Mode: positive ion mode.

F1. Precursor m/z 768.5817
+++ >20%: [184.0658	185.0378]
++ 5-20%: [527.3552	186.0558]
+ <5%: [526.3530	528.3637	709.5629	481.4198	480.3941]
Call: Tentative composition C44H81NO7P+. The selected precursor is its M+2 isotope peak. Retention time: 19.8 min.

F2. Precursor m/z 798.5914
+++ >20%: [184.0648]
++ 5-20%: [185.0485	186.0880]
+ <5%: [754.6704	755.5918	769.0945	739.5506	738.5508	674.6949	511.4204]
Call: Tentative composition C45H83NO8P+. The selected precursor is its M+2 isotope peak. Retention time: 19.9 min.

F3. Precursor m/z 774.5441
+++ >20%: [390.2750 [C20H41NO4P+]	385.2695]
++ 5-20%: [756.5305 [C45H75NO6P+]	184.0591]
+ <5%: [633.5739	508.2684	292.2892	650.5737	185.0612]
Call: Tentative composition C45H77NO7P+. This scan alone may not settle the call. Retention time: 20.0 min.

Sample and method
Sample origin: Homo sapiens
Acquired on: LTQ Velos ETD
Sample: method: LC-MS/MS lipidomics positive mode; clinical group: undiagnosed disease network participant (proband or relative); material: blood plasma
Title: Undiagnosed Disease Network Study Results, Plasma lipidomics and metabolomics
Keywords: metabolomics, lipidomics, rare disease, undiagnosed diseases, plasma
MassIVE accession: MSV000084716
